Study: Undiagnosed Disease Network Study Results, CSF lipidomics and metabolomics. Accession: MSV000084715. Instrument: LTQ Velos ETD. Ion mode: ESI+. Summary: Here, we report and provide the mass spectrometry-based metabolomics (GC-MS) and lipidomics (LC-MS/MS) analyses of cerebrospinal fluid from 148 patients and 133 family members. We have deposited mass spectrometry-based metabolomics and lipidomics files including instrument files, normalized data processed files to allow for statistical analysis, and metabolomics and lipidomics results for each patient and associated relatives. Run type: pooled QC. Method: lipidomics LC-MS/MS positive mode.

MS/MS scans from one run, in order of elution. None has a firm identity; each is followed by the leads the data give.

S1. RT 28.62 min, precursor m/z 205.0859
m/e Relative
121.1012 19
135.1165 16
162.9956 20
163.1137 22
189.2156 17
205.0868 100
Best ion formula, uncertain: C12H13O3+. This scan alone may not settle the call.

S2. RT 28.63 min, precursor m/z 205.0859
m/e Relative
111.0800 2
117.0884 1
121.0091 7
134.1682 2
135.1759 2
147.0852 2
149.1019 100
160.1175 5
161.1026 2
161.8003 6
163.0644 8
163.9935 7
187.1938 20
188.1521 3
Best ion formula, uncertain: C12H13O3+. This scan alone may not settle the call. Much of the strong signal is not assigned to this ion.

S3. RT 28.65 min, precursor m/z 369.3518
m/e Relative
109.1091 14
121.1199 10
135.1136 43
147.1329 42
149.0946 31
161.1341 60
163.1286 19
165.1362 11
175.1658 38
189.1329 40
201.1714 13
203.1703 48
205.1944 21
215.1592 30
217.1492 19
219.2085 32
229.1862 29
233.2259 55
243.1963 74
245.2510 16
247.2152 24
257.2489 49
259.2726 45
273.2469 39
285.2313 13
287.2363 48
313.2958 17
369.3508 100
Best ion formula, uncertain: C27H45+. This scan alone may not settle the call. Much of the strong signal is not assigned to this ion.

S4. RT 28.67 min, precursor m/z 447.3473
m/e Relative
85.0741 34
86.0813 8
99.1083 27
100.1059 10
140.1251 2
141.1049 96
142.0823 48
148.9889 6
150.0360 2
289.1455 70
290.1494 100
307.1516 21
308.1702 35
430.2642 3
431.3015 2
Best ion formula, uncertain: C28H47O4+. This scan alone may not settle the call. Much of the strong signal is not assigned to this ion.

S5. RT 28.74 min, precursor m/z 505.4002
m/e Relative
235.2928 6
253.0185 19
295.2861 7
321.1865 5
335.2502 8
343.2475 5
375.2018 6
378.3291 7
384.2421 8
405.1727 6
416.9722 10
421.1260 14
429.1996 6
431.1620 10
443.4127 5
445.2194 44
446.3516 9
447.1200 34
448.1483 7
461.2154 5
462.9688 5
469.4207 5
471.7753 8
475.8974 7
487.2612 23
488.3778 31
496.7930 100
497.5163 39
Best ion formula, uncertain: C30H53N2O4+. This scan alone may not settle the call.

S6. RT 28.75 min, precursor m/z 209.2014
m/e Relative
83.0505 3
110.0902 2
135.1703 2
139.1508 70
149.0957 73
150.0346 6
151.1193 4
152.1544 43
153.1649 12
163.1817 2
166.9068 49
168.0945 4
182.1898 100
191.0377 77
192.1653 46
Best ion formula, uncertain: C13H25N2+.

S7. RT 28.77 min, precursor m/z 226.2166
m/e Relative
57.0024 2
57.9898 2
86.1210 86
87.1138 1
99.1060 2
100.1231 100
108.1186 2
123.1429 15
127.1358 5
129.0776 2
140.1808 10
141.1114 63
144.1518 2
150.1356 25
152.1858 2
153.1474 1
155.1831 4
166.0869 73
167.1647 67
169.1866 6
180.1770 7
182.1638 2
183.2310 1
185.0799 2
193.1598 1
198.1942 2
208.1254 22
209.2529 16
Best ion formula, uncertain: C14H28NO+. This scan alone may not settle the call. Much of the strong signal is not assigned to this ion.

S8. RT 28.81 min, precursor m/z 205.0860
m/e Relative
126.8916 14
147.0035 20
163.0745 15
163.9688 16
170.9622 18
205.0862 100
Best ion formula, uncertain: C12H13O3+. This scan alone may not settle the call.

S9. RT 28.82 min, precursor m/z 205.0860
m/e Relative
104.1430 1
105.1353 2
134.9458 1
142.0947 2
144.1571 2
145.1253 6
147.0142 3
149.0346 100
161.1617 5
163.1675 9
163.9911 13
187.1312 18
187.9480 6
Composition C12H13O3+; not identified further. This scan alone may not settle the call. Much of the strong signal is not assigned to this ion.

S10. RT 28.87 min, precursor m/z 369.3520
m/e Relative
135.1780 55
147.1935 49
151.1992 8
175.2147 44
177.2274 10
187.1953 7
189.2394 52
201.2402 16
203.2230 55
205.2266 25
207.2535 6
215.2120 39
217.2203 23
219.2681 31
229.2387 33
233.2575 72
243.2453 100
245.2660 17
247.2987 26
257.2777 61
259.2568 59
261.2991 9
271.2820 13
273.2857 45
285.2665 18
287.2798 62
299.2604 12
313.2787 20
Composition C27H45+; not identified further. This scan alone may not settle the call. Much of the strong signal is not assigned to this ion.

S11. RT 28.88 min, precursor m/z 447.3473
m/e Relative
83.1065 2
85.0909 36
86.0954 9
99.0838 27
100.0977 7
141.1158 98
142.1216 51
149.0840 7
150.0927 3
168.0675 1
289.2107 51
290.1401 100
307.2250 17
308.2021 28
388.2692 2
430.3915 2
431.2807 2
Best ion formula, uncertain: C28H47O4+. This scan alone may not settle the call. Much of the strong signal is not assigned to this ion.

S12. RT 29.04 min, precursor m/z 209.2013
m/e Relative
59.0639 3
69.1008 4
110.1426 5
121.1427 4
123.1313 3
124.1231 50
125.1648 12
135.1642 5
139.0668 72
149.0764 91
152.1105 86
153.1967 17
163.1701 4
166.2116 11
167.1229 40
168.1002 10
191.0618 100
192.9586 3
Composition C13H25N2+; not identified further. This scan alone may not settle the call. Much of the strong signal is not assigned to this ion.

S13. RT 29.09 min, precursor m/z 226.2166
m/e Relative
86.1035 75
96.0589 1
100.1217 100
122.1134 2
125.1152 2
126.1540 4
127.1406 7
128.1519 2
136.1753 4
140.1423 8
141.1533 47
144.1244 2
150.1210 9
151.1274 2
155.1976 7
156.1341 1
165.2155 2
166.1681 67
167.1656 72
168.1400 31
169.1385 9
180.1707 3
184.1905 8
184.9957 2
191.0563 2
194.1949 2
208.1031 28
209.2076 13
Best ion formula, uncertain: C14H28NO+. This scan alone may not settle the call. Much of the strong signal is not assigned to this ion.

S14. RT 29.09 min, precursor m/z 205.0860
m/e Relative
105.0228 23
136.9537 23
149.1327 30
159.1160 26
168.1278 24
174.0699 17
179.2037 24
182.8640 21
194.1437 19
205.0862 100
Best ion formula, uncertain: C12H13O3+. This scan alone may not settle the call.

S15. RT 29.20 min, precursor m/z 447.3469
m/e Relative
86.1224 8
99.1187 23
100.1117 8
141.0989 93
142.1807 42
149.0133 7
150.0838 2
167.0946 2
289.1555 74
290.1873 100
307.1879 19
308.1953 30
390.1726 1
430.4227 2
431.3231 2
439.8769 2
Best ion formula, uncertain: C28H47O4+. Much of the strong signal is not assigned to this ion.

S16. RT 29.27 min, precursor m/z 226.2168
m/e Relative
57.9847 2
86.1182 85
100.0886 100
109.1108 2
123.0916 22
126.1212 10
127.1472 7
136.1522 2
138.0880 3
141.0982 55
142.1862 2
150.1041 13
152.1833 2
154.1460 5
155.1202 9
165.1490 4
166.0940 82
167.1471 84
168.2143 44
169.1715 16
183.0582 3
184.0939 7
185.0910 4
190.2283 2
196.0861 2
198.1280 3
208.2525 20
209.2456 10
Best ion formula, uncertain: C14H28NO+. Much of the strong signal is not assigned to this ion.

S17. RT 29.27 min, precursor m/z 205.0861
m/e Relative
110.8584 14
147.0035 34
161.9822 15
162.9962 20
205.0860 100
Best ion formula, uncertain: C12H13O3+.

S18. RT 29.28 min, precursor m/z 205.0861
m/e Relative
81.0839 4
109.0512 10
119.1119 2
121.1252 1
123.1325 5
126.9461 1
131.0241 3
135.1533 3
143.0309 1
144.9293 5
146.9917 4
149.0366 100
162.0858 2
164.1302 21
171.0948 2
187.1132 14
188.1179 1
Best ion formula, uncertain: C12H13O3+. This scan alone may not settle the call. Much of the strong signal is not assigned to this ion.

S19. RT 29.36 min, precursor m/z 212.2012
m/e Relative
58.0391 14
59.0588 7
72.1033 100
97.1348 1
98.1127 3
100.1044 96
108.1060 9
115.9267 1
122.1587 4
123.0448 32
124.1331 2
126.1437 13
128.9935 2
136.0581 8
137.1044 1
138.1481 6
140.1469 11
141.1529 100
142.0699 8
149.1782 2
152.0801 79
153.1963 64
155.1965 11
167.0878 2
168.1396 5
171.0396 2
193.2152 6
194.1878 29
Best ion formula, uncertain: C13H26NO+. Much of the strong signal is not assigned to this ion.
